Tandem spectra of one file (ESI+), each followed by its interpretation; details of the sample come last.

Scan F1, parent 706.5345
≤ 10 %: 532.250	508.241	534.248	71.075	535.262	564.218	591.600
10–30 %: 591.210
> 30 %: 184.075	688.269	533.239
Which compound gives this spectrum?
Tentatively the lipid PC 30:0 (C38H76NO8P, [M+H]+). (p = 0.65) The spectrum may be mixed. RT 2.1 min.
Peak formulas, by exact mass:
- 184.075 C5H15NO4P+

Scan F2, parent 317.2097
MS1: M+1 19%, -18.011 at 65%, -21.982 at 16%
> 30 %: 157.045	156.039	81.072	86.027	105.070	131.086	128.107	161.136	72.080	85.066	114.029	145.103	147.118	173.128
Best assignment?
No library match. No formula scored well. By mass alone: 145.103 C11H13+, 81.072 C6H9+, 72.080 C4H10N+. RT 2.0 min.

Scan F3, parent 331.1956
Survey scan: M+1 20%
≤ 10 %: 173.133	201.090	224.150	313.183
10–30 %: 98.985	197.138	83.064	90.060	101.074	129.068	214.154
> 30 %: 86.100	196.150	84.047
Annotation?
Ion formula probably C14H27N4O5+. This spectrum alone may not be enough to confirm it. Some main peaks are unassigned, so the spectrum may be mixed. RT 2.0 min.

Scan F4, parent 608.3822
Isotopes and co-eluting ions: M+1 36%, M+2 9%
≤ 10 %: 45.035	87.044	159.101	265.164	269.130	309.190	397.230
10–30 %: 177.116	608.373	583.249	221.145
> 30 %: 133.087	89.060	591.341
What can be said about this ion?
Ion formula probably C26H58NO14+. (p = 0.75). RT 2.0 min.
Peak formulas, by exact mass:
- 309.190 C21H25O2+
- 133.087 C6H13O3+
- 89.060 C4H9O2+
- 87.044 C4H7O2+
- 45.035 C2H5O+

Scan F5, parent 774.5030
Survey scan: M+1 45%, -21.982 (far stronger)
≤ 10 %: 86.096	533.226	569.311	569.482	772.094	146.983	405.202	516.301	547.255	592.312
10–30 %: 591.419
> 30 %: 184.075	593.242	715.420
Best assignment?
Ion formula probably C42H74NNaO8P+. This ion alone may not settle the call. RT 2.0 min.

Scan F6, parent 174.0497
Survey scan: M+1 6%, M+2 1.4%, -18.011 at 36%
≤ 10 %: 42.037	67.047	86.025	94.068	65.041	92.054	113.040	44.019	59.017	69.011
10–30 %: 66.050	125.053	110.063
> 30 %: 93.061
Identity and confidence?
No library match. No formula scored well. By mass alone: 113.040 C9H5+. RT 2.1 min.

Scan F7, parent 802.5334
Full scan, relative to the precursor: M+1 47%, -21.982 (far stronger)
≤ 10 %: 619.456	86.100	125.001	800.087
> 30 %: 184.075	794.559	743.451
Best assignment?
Ion formula probably C44H78NNaO8P+. This ion alone may not settle the call. (p = 0.88). RT 2.0 min.

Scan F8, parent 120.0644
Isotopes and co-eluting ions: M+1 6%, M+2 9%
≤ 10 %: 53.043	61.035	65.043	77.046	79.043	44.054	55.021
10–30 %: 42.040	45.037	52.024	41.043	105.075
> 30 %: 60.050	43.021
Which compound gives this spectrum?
Composition C4H10NO3+; not identified further. Some main peaks are unassigned, so the spectrum may be mixed. RT 2.0 min.

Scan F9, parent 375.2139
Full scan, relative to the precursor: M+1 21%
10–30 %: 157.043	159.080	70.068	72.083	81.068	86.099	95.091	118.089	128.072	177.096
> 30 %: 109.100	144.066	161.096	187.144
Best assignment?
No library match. No formula scored well. By mass alone: 118.089 C5H12NO2+, 86.099 C5H12N+, 72.083 C4H10N+. RT 2.1 min.

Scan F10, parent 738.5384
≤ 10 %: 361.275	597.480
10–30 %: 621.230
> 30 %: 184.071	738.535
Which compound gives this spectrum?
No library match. Tentative formulas, best first: C40H78NNaO7P+ (74% of fragment height). RT 2.0 min.

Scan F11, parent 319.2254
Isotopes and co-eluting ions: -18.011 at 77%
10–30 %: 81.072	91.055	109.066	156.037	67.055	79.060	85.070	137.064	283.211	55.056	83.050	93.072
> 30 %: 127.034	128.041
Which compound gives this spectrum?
Ion formula probably C20H31O3+. Some main peaks are unassigned, so the spectrum may be mixed. RT 2.0 min.

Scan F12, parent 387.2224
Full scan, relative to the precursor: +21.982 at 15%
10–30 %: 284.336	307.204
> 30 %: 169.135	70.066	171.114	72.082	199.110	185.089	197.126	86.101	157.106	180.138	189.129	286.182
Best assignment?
Ion formula probably C17H31N4O6+. (p = 0.57). RT 2.0 min.
Peak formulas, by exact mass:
- 199.110 C9H15N2O3+
- 197.126 C5H17N4O4+
- 189.129 C13H17O+
- 171.114 C8H15N2O2+
- 169.135 C9H17N2O+
- 72.082 C4H10N+
- 70.066 C4H8N+

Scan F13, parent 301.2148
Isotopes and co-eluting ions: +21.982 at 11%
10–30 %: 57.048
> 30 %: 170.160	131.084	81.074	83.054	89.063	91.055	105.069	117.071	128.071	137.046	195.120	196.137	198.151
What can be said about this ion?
Ion formula probably C20H29O2+. A better scan would help confirm this. Some main peaks are unassigned, so the spectrum may be mixed. RT 2.1 min.

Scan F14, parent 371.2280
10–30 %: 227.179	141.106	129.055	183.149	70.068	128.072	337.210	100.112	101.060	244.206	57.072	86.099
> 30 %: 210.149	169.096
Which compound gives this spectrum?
Ion formula probably C17H31N4O5+. This spectrum alone may not be enough to confirm it. (p = 0.53). RT 2.1 min.
Peak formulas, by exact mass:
- 227.179 C12H23N2O2+
- 183.149 C10H19N2O+
- 129.055 C6H9O3+
- 128.072 C6H10NO2+
- 101.060 C5H9O2+
- 100.112 C6H14N+
- 86.099 C5H12N+

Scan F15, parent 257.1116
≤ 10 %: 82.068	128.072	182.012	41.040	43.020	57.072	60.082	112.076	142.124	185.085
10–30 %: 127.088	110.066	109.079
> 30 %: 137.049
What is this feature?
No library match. Tentative formulas, best first: C11H17N2O5+ (55% of fragment height). By mass alone: 60.082 C3H10N+, 41.040 C3H5+. RT 2.1 min.

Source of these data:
Source: Haliotis discus hannai
MS platform: ABI Sciex 5600 TripleTOF
Run details: material: hepatopancreas; method: positive ion mode, HILIC; acclimation: 30 °C for 62 days; treatment: 31 °C acute heat for 3 hours; chromatography: HILIC; Acquity UPLC BEH Amide (100 x 2.1mm, 1.7µm); heat exposure: group H exposure to 31°C for 3hours
Data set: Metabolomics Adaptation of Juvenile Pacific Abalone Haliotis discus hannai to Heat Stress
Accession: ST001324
